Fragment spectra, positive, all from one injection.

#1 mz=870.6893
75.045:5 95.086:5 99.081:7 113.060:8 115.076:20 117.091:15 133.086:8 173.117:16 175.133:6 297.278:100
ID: By mass alone: 95.086 C7H11+, 75.045 C3H7O2+. Retention 7.1 min.

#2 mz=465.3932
81.070:34[C6H9+] 93.070:37[C7H9+] 95.086:31[C7H11+] 107.086:57[C8H11+] 123.117:40[C9H15+] 149.132:57[C11H17+] 163.148:95[C12H19+] 173.133:30[C13H17+] 191.143:100[C13H19O+] 209.153:42[C13H21O2+]
ID: Likely formula C29H52O4 ([M+H]+, ion C29H53O4+). (p = 0.77). Retention 7.1 min.
Candidates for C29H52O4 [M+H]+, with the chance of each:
CCCCCCCCCCCCCCCC(=O)OC(C)(CC)CCCCCC1C=CC(=O)O1 (in silico) 0.11
not listed 0.89

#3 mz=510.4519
81.070:13[C6H9+] 95.086:13[C7H11+] 107.086:16[C8H11+] 123.117:15[C9H15+] 149.132:30[C11H17+] 163.148:45[C12H19+] 173.132:14[C13H17+] 191.143:59[C13H19O+] 209.153:57[C13H21O2+] 469.328:100
ID: Likely formula C31H56O4 ([M+NH4]+, ion C31H60NO4+). (p = 0.77). Retention 7.1 min.

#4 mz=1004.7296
125.133:8[C9H17+] 133.101:8[C10H13+] 135.117:31[C10H15+] 173.132:100[C13H17+] 177.164:23[C13H21+] 189.164:13[C14H21+] 255.211:17[C19H27+] 257.227:26[C19H29+] 259.242:89[C19H31+] 401.270:10[C25H37O4+]
ID: Tentative composition C65H98NO7+. (p = 0.54). Retention 7.2 min.

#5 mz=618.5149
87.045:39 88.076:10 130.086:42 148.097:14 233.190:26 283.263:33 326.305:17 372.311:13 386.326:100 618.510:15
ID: By mass alone: 148.097 C6H14NO3+, 88.076 C4H10NO+, 87.045 C4H7O2+. Retention 7.2 min.

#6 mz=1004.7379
133.101:12[C10H13+] 135.117:33[C10H15+] 173.132:95[C13H17+] 175.148:11[C13H19+] 177.164:24[C13H21+] 189.164:13[C14H21+] 255.210:22[C19H27+] 257.226:30[C19H29+] 259.242:100[C19H31+] 401.269:9[C25H37O4+]
ID: Tentative composition C65H98NO7+. (p = 0.54). Retention 7.2 min.

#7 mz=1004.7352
133.101:10[C10H13+] 135.117:35[C10H15+] 173.132:100[C13H17+] 175.148:11[C13H19+] 177.164:26[C13H21+] 189.164:9[C14H21+] 255.211:17[C19H27+] 257.226:38[C19H29+] 259.242:98[C19H31+] 401.268:12[C25H37O4+]
ID: Tentative composition C65H98NO7+. (p = 0.54). Retention 7.2 min.

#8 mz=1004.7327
133.101:11[C10H13+] 135.117:34[C10H15+] 173.132:92[C13H17+] 177.164:26[C13H21+] 189.164:8[C14H21+] 255.210:16[C19H27+] 257.226:31[C19H29+] 259.242:100[C19H31+] 401.267:10[C25H37O4+] 683.464:8[C45H63O5+]
ID: Tentative composition C65H98NO7+. (p = 0.54). Retention 7.2 min.

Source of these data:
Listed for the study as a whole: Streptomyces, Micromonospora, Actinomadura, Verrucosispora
Mass spectrometer: Q Exactive
Medium: medium A1
Time: 7 days
Material: bacterial culture crude extract
Extract: ethyl acetate
Strain: PTE-007
Method: Q Exactive, C18, positive mode
Study: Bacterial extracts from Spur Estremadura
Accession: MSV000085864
